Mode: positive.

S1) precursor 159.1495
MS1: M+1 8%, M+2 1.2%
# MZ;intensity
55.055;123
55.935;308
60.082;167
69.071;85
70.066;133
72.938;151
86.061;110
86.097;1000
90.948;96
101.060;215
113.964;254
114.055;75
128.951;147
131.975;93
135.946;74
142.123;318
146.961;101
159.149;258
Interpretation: Fragments: 142.123 C8H16NO+, 86.097 C5H12N+, 60.082 C3H10N+. [M+H]+ of C8H18N2O, probably C3:0 Cadaverine, CCC(=O)NCCCCCN. tR 1.3 min. Energy setting: 40.
Ranked candidates for C8H18N2O [M+H]+: C3:0 Cadaverine, CCC(=O)NCCCCCN, p=89%; something else, p=11%

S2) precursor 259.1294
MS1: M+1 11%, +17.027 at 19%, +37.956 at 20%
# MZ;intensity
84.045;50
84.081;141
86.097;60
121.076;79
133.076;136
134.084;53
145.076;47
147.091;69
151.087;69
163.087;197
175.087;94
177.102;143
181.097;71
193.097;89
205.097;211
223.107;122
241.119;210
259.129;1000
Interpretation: Assigned ions: 241.119 C11H17N2O4+, 163.087 C9H11N2O+. Composition C11H19N2O5+; not identified further. Class: Diazines. tR 1.3 min. Energy setting: 40.

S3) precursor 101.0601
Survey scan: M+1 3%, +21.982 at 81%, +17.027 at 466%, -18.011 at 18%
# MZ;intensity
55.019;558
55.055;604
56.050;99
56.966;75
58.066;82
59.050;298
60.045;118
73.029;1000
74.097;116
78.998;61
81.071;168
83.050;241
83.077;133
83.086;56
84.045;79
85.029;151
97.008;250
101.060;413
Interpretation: Likely formula C5H8O2 ([M+H]+, ion C5H9O2+). tR 1.4 min. Energy setting: 40.

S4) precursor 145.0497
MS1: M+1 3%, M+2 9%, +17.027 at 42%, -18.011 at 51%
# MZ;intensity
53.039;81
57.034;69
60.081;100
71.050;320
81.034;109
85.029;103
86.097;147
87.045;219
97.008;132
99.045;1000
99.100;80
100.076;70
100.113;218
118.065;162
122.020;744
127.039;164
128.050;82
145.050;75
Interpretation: Losses from the precursor: H2O to 127.039, CH2O2 to 99.045, CH2O2 + H2O to 81.034, C2H2O3 to 71.050. Fragments with one fitting formula: 127.039 C6H7O3+, 99.045 C5H7O2+, 87.045 C4H7O2+, 81.034 C5H5O+, 71.050 C4H7O+. tR 1.4 min. Energy setting: 40.

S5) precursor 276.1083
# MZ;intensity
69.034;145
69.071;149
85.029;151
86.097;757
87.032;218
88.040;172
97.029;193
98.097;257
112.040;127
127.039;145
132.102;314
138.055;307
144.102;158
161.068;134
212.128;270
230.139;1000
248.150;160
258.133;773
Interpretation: Composition C11H18NO7+; not identified further. This scan alone may not settle the call. The spectrum may be mixed. tR 1.4 min. Energy setting: 40.
Ranked candidates: CC(O)=NC1C2OCC(O2)C(O)C1OC(C)C(=O)O as [M+H]+, p=16%; N-Acetylmuramic Acid, CC(=O)NC1C(O)OC(CO)C(O)C1OC(C)C(=O)O as [M+H-H2O]+, p=15%; something else, p=69%

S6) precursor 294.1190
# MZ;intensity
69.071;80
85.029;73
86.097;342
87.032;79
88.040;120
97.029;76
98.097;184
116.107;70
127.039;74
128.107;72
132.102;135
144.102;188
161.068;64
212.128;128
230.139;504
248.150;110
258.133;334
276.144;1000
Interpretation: Assigned ions: 144.102 C7H14NO2+, 86.097 C5H12N+. Best ion formula, uncertain: C11H20NO8+. The spectrum may be mixed. tR 1.4 min. Energy setting: 40.

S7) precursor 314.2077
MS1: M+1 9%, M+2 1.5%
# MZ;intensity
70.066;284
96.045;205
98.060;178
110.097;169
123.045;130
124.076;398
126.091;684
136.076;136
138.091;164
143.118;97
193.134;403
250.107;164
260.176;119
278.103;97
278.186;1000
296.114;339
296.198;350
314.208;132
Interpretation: Best ion formula, uncertain: C15H28N3O4+. tR 1.4 min. Energy setting: 40.

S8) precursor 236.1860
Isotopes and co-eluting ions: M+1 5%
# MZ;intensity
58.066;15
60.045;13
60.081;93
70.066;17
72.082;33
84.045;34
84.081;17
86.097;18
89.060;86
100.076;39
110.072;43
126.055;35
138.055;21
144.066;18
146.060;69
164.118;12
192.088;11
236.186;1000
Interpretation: [M]+ of C11H26NO4; best candidate, uncertain: C[N+](C)(C)CCOCCOCCOCCO. This scan alone may not settle the call. tR 1.5 min. Energy setting: 40.
Ranked candidates for C11H26NO4 [M]+: C[N+](C)(C)CCOCCOCCOCCO, p=60%; something else, p=40%

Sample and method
Organism: Mus musculus
Acquired on: ABI Sciex 5600 TripleTOF
Sample metadata: treatment: ovariectomy plus saline injection; material: Feces; chromatography: Reversed phase; ACQUITY UPLC BEH C18 (100 x 2.1mm,1.7um); sample source: feces
Study: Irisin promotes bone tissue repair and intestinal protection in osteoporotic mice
